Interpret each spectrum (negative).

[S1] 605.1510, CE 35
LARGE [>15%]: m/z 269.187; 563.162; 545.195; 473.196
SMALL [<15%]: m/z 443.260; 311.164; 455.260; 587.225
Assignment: The ion is C28H29O15-. This scan alone may not settle the call. Some main peaks are unassigned, so the spectrum may be mixed. RT = 51.7 min

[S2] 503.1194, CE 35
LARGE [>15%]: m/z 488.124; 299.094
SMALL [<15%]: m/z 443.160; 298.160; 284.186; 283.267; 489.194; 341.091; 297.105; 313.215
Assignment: Best ion formula, uncertain: C24H23O12-. May be an in-source fragment. Some main peaks are unassigned, so the spectrum may be mixed. RT = 51.8 min

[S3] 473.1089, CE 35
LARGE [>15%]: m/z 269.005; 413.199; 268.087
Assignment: Not annotated. RT = 51.6 min

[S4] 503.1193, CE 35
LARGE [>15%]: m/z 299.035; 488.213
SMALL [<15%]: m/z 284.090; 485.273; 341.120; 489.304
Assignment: Best ion formula, uncertain: C24H23O12-. This scan alone may not settle the call. Some main peaks are unassigned, so the spectrum may be mixed. RT = 51.4 min

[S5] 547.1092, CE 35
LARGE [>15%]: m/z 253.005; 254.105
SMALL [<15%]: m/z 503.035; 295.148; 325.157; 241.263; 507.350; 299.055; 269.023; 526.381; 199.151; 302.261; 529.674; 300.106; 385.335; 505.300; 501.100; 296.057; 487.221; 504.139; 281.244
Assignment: Best ion formula, uncertain: C25H23O14-. This scan alone may not settle the call. RT = 51.3 min.
Fragment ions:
- 253.005 C3H9O13-
- 299.055 C16H11O6-

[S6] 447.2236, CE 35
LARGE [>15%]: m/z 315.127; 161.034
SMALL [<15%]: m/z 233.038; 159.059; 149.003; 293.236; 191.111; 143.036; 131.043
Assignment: Best ion formula, uncertain: C21H35O10-. Another ion of the same compound would help confirm this. RT = 51.8 min

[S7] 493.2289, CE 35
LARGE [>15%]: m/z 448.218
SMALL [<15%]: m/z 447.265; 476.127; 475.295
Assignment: Best ion formula, uncertain: C22H37O12-. This scan alone may not settle the call. Some main peaks are unassigned, so the spectrum may be mixed. RT = 51.9 min

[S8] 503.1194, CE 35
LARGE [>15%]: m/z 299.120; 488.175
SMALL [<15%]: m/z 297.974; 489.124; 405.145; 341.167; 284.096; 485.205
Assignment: Best ion formula, uncertain: C24H23O12-. This scan alone may not settle the call. Some main peaks are unassigned, so the spectrum may be mixed. RT = 51.4 min

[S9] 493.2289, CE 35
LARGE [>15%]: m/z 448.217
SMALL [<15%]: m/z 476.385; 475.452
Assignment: Best ion formula, uncertain: C22H37O12-. This scan alone may not settle the call. Some main peaks are unassigned, so the spectrum may be mixed. RT = 51.9 min

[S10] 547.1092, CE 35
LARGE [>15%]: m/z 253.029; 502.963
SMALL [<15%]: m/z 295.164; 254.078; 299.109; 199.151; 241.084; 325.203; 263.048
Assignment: Best ion formula, uncertain: C25H23O14-. This scan alone may not settle the call. RT = 51.4 min.
Fragment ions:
- 299.109 C21H15O2-

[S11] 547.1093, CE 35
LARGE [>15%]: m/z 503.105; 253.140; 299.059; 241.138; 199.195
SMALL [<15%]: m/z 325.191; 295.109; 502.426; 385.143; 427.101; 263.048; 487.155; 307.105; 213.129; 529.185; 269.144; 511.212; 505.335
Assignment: Best ion formula, uncertain: C25H23O14-. This scan alone may not settle the call. Some main peaks are unassigned, so the spectrum may be mixed. RT = 51.5 min

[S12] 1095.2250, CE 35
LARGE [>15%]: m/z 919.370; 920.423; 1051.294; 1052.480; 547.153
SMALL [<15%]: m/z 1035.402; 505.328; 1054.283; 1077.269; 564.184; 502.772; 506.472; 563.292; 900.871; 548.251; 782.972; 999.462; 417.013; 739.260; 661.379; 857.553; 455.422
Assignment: Best ion formula, uncertain: C50H47O28-. Some main peaks are unassigned, so the spectrum may be mixed. RT = 51.5 min

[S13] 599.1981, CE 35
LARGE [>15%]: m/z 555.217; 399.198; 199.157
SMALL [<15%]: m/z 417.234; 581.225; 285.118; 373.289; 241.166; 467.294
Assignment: Best ion formula, uncertain: C27H35O15-. This scan alone may not settle the call. Some main peaks are unassigned, so the spectrum may be mixed. RT = 51.7 min

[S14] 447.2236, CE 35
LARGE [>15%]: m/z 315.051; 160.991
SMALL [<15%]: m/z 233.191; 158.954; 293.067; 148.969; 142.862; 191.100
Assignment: Best ion formula, uncertain: C21H35O10-. Another ion of the same compound would help confirm this. Some main peaks are unassigned, so the spectrum may be mixed. RT = 51.8 min

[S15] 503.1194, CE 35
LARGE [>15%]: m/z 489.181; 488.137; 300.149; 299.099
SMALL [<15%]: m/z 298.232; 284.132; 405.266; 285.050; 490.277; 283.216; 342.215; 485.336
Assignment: Best ion formula, uncertain: C24H23O12-. This scan alone may not settle the call. Some main peaks are unassigned, so the spectrum may be mixed. RT = 51.3 min

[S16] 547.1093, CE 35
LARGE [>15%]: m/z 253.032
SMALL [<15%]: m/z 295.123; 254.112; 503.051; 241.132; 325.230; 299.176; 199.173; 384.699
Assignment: Best ion formula, uncertain: C25H23O14-. This scan alone may not settle the call. Some main peaks are unassigned, so the spectrum may be mixed. RT = 51.3 min

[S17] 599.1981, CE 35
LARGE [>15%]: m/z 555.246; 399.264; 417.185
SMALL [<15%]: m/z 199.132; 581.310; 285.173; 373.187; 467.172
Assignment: Best ion formula, uncertain: C27H35O15-. This scan alone may not settle the call. Some main peaks are unassigned, so the spectrum may be mixed. RT = 51.7 min

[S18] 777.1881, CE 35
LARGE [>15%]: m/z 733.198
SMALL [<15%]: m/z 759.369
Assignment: Best ion formula, uncertain: C35H37O20-. RT = 51.6 min.
Fragment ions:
- 733.198 C34H37O18- loss of CO2

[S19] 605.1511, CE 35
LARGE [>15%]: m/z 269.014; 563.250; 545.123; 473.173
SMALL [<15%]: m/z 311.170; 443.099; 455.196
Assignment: The ion is C28H29O15-. This scan alone may not settle the call. Some main peaks are unassigned, so the spectrum may be mixed. RT = 51.6 min

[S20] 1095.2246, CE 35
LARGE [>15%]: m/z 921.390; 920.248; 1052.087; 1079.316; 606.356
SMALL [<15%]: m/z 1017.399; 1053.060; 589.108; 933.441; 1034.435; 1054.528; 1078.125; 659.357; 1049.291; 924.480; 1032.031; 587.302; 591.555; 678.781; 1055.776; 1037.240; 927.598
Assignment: Best ion formula, uncertain: C50H47O28-. Some main peaks are unassigned, so the spectrum may be mixed. RT = 51.4 min

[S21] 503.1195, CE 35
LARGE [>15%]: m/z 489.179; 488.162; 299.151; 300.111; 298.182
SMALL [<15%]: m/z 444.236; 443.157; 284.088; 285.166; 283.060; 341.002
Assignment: Best ion formula, uncertain: C24H23O12-. May be an in-source fragment. Some main peaks are unassigned, so the spectrum may be mixed. RT = 51.8 min

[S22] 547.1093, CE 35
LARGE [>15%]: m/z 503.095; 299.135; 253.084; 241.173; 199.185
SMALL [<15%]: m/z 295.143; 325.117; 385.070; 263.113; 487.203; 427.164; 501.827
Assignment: Best ion formula, uncertain: C25H23O14-. This scan alone may not settle the call. Some main peaks are unassigned, so the spectrum may be mixed. RT = 51.5 min

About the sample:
Listed for the study as a whole: Petroselinum crispum, blank sample
Instrument: LTQ-FT (Thermo Fisher Scientific)
Sample metadata: cultivar: Paramount; treatment: greenhouse grown, 15N labeled; tissue: shoot
Data set: LC-MS analysis of parsley
Repository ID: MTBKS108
